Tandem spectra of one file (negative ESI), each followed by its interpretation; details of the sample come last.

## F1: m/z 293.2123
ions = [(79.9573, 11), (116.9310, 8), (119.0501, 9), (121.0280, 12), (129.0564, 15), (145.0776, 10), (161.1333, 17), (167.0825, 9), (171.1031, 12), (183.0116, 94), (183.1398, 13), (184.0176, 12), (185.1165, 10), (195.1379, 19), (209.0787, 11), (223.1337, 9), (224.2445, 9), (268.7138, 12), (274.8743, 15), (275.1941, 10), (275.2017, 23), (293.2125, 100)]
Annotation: Ion formula C18H29O3-; adduct and structure open. It comes off at 8.2 min. Collision energy 15.

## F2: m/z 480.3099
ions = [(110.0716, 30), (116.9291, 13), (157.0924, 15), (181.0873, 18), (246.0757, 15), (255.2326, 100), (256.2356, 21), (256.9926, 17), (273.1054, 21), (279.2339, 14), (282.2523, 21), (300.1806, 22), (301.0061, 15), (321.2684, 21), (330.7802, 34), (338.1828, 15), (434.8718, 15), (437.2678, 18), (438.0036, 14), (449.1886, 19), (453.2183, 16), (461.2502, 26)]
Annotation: Tentative composition C23H47NO7P-. It comes off at 8.7 min. Collision energy 15.

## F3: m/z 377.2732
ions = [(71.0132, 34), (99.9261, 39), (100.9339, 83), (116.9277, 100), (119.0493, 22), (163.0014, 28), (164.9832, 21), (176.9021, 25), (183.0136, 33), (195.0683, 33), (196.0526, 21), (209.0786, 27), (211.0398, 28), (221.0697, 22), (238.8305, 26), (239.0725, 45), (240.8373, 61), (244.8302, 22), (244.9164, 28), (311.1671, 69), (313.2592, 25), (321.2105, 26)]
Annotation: Tentative composition C23H37O4-. Another ion of the same compound would help confirm this. Much of the strong signal is not assigned to this ion. It comes off at 9.7 min. Collision energy 15.

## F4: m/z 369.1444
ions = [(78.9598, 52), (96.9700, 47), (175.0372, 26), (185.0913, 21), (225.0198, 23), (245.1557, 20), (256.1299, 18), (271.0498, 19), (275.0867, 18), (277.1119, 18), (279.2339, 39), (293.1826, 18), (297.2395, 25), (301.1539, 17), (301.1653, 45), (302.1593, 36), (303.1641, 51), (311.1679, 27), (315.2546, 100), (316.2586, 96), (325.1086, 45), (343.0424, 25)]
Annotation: Tentative composition C16H27NaO6P-. Another ion of the same compound would help confirm this. Much of the strong signal is not assigned to this ion. It comes off at 8.7 min. Collision energy 15.

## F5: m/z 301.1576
ions = [(78.9585, 100, "O3P-"), (89.9265, 8), (96.9695, 27, "H2O4P-"), (161.8887, 8), (177.1700, 4), (198.8605, 7), (209.0342, 8), (211.2070, 6), (230.0783, 5), (233.1560, 7), (247.0967, 5), (275.7112, 4), (280.7580, 4), (297.0417, 8), (301.1577, 11, "precursor")]
Annotation: Likely formula C15H27O4P ([M-H]-, ion C15H26O4P-). It comes off at 8.6 min. Collision energy 15.
Chance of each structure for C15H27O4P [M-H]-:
  0.17 farnesyl monophosphate, CC(C)=CCCC(C)=CCCC(C)=CCOP(=O)(O)O
  0.05 CC1=CCC2C(C)(C)CCCC2(C)C1COP(=O)(O)O
  0.03 CC1=C(COP(=O)(O)O)C2(C)CCCC(C)(C)C2CC1
  0.75 something else

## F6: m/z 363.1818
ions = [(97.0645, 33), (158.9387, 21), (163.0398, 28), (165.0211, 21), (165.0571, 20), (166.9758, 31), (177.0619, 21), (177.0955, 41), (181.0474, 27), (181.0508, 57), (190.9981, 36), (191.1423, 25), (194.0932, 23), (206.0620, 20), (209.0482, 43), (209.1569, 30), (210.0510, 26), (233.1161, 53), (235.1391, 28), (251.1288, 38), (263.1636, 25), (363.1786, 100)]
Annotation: Tentative composition C20H27O6-. It comes off at 8.3 min. Collision energy 15.

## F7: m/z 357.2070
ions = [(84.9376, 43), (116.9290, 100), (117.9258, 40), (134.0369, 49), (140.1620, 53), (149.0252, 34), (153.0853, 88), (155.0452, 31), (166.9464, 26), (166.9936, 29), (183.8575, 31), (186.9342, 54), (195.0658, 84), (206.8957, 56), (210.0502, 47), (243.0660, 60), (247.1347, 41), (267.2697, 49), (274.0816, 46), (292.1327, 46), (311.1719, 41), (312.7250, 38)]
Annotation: Tentative composition C22H29O4-. Much of the strong signal is not assigned to this ion. It comes off at 9.7 min. Collision energy 15.

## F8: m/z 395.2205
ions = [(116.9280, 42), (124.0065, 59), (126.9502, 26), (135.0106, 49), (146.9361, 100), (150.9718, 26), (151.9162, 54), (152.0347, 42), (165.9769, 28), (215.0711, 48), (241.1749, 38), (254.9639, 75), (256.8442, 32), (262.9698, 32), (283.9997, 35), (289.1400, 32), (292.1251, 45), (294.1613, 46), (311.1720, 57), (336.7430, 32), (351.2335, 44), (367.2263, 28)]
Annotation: Tentative composition C23H32NaO4-. Another ion of the same compound would help confirm this. Much of the strong signal is not assigned to this ion. It comes off at 9.4 min. Collision energy 15.

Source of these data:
Mass spectrometer: Waters SYNAPT G2-S
